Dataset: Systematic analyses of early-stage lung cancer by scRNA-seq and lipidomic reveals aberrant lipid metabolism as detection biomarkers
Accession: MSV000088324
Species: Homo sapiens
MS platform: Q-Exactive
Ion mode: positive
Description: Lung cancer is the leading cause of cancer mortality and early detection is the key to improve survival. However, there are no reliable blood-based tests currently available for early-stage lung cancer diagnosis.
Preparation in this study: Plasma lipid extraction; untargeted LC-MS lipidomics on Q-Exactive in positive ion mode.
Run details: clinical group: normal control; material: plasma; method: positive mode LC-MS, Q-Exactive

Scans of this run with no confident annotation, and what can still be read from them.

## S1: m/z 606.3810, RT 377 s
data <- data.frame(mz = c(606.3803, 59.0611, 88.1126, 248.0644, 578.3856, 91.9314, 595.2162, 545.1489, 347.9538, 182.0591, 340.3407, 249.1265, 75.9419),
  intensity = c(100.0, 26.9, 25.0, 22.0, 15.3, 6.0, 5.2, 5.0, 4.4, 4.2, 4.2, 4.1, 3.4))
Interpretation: Losses from the precursor: CO to 578.3856. Small ions: 88.1126 C5H14N+, 59.0611 C2H7N2+. No confident formula. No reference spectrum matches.

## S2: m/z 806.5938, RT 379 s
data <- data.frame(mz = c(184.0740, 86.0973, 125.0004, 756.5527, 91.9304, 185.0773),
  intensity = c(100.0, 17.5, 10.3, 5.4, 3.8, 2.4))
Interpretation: A weak lead: PC 35:1;O2, C43H84NO10P, [M+H]+.
Peak assignments: 756.5527 = C42H79NO8P+ loss of CH6O2; 184.0740 = C5H15NO4P+; 125.0004 = C2H6O4P+; 86.0973 = C5H12N+

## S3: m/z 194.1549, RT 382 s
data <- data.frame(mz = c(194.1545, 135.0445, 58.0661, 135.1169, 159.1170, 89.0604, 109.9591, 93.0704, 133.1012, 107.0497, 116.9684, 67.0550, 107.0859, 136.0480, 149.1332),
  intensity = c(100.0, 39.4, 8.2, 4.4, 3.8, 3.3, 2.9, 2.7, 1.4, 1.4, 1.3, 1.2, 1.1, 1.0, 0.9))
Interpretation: C12H20NO+; most likely C12H19NO as [M+H]+. No structure assigned.

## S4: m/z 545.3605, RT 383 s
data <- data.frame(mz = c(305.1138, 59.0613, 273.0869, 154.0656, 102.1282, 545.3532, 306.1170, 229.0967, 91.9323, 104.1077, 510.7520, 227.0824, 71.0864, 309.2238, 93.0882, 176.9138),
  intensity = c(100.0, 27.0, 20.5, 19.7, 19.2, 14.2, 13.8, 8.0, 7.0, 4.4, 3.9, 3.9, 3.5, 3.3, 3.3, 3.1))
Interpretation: Small ions: 102.1282 C6H16N+, 59.0613 C2H7N2+. Formula candidates: C31H49N2O6+ 0.16. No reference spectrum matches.

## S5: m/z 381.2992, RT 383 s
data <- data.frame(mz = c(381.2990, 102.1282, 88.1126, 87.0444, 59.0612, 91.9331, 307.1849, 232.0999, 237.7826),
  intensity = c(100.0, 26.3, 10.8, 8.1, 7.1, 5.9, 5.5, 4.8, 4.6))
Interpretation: Ion formula probably C21H42NaO4+. A better scan would help confirm this.

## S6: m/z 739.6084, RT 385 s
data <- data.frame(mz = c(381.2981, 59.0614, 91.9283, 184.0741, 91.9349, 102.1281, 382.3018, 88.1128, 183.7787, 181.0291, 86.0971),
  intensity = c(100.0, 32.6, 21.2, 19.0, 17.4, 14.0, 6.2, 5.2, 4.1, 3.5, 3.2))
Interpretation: Ion formula probably C42H84NaO8+.
Peak assignments: 381.2981 = C21H42NaO4+

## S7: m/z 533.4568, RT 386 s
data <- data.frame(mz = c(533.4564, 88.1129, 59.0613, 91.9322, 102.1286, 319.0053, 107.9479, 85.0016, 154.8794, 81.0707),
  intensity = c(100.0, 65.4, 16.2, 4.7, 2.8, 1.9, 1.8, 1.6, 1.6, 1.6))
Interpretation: The ion is C32H62NaO4+. Another ion of the same compound would help confirm this.

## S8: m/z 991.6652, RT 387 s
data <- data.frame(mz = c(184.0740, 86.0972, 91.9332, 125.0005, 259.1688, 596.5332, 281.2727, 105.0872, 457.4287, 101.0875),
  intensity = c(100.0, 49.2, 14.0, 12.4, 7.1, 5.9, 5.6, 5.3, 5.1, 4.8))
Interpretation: Likely the lipid LPC 16:0 or its isomer PC O-16:0 (C24H50NO7P, [2M+H]+). Another ion of the same compound would help confirm this.
Peak assignments: 184.0740 = C5H15NO4P+; 125.0005 = C2H6O4P+; 86.0972 = C5H12N+

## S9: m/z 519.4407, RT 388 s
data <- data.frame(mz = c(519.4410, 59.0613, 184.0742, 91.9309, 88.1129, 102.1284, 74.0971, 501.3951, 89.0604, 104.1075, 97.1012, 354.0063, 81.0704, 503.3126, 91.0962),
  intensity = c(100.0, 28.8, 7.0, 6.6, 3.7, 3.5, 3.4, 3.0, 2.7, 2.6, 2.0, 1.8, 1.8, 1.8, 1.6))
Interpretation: The ion is C31H60NaO4+. Another ion of the same compound would help confirm this.

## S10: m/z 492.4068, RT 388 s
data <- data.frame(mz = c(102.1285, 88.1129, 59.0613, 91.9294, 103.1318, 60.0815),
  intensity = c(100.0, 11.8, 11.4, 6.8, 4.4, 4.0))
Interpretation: Ion formula probably C30H54NO4+.
Peak assignments: 102.1285 = C6H16N+; 88.1129 = C5H14N+; 60.0815 = C3H10N+

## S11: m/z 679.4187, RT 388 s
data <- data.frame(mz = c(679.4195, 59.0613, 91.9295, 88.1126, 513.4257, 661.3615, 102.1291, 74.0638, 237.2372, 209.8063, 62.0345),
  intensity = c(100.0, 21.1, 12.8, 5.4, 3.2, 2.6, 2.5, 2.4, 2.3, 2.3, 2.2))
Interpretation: Small ions: 102.1291 C6H16N+, 88.1126 C5H14N+, 59.0613 C2H7N2+. No confident formula. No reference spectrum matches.

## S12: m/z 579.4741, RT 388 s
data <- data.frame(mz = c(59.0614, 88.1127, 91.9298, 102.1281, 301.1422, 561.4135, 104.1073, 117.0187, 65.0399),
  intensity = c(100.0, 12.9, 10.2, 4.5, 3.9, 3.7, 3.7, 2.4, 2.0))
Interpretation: Small ions: 88.1127 C5H14N+, 59.0614 C2H7N2+. Formula candidates: C34H63N2O5+ 0.30. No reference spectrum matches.

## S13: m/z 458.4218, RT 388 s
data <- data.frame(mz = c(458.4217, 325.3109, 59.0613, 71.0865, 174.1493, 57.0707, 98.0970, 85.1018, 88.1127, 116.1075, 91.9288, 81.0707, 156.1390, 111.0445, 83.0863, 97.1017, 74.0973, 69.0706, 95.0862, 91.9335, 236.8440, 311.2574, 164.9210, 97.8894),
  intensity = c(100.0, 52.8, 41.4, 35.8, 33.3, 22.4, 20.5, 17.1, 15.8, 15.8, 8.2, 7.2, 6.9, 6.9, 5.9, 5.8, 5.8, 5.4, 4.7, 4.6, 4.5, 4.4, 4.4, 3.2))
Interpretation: Ion formula probably C27H56NO4+.
Peak assignments: 458.4217 = C27H56NO4+ (precursor); 325.3109 = C21H41O2+; 174.1493 = C9H20NO2+; 156.1390 = C9H18NO+; 116.1075 = C6H14NO+; 111.0445 = C6H7O2+; 98.0970 = C6H12N+; 97.1017 = C7H13+; 95.0862 = C7H11+; 88.1127 = C5H14N+; 85.1018 = C6H13+; 83.0863 = C6H11+; 81.0707 = C6H9+; 74.0973 = C4H12N+; 71.0865 = C5H11+; 69.0706 = C5H9+; 57.0707 = C4H9+

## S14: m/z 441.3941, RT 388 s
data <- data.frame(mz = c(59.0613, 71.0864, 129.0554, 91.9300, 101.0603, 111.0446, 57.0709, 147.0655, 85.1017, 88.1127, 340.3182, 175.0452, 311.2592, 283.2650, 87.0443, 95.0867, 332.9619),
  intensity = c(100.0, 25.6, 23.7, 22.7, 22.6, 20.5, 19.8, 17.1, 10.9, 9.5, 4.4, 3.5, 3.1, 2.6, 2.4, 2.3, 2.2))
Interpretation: C27H53O4+; most likely C27H52O4 as [M+H]+. No structure assigned. Likely class: Fatty Acyls.
Possible structures for C27H52O4 [M+H]+ (probability): CCCCCCCCCCCCCOC(=O)CCCCC(=O)OCCCCCCCC (in silico): 0.14; other: 0.86
Peak assignments: 147.0655 = C6H11O4+; 129.0554 = C6H9O3+; 111.0446 = C6H7O2+; 101.0603 = C5H9O2+; 85.1017 = C6H13+; 71.0864 = C5H11+; 57.0709 = C4H9+

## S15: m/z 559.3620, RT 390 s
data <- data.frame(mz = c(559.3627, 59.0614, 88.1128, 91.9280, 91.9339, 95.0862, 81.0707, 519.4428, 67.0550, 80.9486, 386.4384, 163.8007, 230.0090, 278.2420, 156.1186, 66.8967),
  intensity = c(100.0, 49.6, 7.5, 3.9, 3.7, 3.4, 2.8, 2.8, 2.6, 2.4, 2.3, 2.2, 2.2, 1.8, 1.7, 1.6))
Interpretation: Small ions: 95.0862 C7H11+, 88.1128 C5H14N+, 81.0707 C6H9+, 67.0550 C5H7+, 59.0614 C2H7N2+. No confident formula. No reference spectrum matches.

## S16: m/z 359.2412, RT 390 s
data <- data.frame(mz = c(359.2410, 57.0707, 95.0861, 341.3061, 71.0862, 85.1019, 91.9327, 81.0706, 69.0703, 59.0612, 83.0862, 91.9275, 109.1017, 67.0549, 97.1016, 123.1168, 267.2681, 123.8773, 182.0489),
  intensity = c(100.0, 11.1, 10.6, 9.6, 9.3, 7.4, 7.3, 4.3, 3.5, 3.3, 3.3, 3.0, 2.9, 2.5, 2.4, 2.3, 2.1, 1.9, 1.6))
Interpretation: C17H36NaO6+; most likely C17H36O6 as [M+Na]+. No structure assigned. Likely class: Organooxygen compounds. Another ion of the same compound would help confirm this.
Peak assignments: 359.2410 = C17H36NaO6+ (precursor); 123.1168 = C9H15+; 109.1017 = C8H13+; 97.1016 = C7H13+; 95.0861 = C7H11+; 85.1019 = C6H13+; 83.0862 = C6H11+; 81.0706 = C6H9+; 71.0862 = C5H11+; 69.0703 = C5H9+; 67.0549 = C5H7+; 57.0707 = C4H9+

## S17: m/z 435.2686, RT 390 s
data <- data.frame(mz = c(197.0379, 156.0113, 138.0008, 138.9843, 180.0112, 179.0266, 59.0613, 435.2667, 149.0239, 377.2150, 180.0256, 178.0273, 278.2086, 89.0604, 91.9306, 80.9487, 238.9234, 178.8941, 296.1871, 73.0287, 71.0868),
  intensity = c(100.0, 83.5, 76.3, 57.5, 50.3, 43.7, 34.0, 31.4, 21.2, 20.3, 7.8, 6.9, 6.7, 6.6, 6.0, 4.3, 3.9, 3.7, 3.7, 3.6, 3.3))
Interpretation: Small ions: 89.0604 C4H9O2+, 59.0613 C2H7N2+. Formula candidates: C24H39N2O3S+ 0.14. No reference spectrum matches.

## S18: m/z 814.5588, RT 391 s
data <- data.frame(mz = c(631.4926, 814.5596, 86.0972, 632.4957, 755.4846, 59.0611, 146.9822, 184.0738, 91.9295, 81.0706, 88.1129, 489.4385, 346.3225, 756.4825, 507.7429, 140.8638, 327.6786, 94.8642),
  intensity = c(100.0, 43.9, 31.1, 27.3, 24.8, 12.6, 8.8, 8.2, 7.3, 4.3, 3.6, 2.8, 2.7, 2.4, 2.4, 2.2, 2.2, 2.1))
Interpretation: Likely the lipid PC 34:1;O2 (C42H82NO10P, [M+Na]+).
Peak assignments: 814.5596 = C42H82NNaO10P+ (precursor); 755.4846 = C39H73NaO10P+ loss of C3H9N; 146.9822 = C2H5NaO4P+; 86.0972 = C5H12N+; 81.0706 = C6H9+

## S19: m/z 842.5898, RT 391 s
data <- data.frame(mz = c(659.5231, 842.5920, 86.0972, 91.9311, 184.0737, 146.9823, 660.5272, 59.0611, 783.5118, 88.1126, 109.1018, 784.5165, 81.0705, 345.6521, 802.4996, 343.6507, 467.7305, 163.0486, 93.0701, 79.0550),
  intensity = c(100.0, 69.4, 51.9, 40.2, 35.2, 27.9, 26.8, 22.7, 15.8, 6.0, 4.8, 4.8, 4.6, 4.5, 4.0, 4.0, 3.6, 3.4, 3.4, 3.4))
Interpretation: Small ions: 88.1126 C5H14N+, 86.0972 C5H12N+, 59.0611 C2H7N2+. No confident formula. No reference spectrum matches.
